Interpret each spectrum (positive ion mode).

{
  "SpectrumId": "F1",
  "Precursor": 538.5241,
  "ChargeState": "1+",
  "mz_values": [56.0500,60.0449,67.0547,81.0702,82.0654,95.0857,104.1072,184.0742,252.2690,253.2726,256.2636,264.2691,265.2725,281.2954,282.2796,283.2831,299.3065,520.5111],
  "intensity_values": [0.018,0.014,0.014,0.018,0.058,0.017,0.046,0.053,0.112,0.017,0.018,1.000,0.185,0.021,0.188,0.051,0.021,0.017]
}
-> Likely the lipid Cer 34:1;O2 (C34H67NO3, [M+H]+). (p = 0.78). tR 452 s.
Annotated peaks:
282.2796 C18H36NO+
264.2691 C18H34N+
252.2690 C17H34N+
104.1072 C5H14NO+
82.0654 C5H8N+

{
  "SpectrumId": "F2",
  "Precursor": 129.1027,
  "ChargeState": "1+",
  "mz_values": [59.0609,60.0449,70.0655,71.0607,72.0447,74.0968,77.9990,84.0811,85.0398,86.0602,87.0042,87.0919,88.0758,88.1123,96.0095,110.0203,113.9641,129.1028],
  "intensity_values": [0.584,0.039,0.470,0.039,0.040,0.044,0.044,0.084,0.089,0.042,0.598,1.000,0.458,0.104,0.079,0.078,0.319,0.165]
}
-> Tentative composition C6H13N2O+. (p = 0.88). tR 456 s.
Annotated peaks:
129.1028 C6H13N2O+ precursor
88.0758 C4H10NO+
87.0919 C4H11N2+
86.0602 C4H8NO+
85.0398 C3H5N2O+
84.0811 C5H10N+
74.0968 C4H12N+
70.0655 C4H8N+
59.0609 C2H7N2+

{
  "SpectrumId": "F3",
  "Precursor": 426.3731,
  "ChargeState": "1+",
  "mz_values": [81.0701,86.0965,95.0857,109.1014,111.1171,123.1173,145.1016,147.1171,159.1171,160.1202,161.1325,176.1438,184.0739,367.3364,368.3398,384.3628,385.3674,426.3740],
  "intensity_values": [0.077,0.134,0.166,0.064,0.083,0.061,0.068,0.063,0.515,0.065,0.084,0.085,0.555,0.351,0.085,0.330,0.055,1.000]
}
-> Precursor loses C2H2O to 384.3628. Fragments with one fitting formula: 161.1325 C12H17+, 159.1171 C12H15+, 147.1171 C11H15+, 145.1016 C11H13+, 123.1173 C9H15+, 111.1171 C8H15+, 109.1014 C8H13+, 95.0857 C7H11+, 86.0965 C5H12N+, 81.0701 C6H9+. tR 456 s.

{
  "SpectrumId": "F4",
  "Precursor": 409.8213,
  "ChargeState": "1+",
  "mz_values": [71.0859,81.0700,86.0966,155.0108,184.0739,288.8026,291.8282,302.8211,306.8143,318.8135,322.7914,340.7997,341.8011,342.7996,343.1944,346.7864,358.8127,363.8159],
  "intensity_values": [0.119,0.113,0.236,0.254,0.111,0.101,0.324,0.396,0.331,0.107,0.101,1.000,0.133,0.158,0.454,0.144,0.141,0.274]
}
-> Likely inorganic or metal-containing ion. (p = 0.65). tR 469 s.

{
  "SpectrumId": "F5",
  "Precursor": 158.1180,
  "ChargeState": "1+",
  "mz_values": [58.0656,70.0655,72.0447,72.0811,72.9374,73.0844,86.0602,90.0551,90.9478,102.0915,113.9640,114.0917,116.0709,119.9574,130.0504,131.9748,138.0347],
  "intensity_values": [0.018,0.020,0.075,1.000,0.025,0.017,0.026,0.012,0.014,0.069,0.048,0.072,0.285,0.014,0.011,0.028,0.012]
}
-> Tentative composition C8H16NO2+. (p = 0.86). tR 470 s.
Annotated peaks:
116.0709 C5H10NO2+
114.0917 C6H12NO+
102.0915 C5H12NO+
72.0811 C4H10N+
72.0447 C3H6NO+

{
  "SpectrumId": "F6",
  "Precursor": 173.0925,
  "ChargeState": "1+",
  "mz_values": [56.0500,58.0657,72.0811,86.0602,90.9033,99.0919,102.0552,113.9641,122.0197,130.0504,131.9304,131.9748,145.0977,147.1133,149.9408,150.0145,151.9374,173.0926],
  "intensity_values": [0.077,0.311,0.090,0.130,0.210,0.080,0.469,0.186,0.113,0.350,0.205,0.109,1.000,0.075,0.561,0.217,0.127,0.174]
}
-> Tentative composition C7H13N2O3+. Class: Carboxylic acids and derivatives. (p = 0.71). tR 529 s.
Annotated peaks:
173.0926 C7H13N2O3+ precursor
145.0977 C6H13N2O2+
130.0504 C5H8NO3+
102.0552 C4H8NO2+
99.0919 C5H11N2+
86.0602 C4H8NO+
72.0811 C4H10N+
58.0657 C3H8N+
56.0500 C3H6N+

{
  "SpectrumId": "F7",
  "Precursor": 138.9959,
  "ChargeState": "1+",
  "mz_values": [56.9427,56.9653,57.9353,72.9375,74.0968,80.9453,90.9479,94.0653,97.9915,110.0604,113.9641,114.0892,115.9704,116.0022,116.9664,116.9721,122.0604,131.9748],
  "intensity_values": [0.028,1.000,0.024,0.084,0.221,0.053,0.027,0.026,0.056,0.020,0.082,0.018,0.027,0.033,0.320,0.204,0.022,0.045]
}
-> Likely inorganic or metal-containing ion. (p = 0.80). tR 533 s.

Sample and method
Organism: Mus musculus
Acquired on: Q Exactive
Preparation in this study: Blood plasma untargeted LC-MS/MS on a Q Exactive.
Material: blood plasma
Time: 10 weeks
Project: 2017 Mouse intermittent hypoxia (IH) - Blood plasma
Tags: intermittent hypoxia, Blood plasma
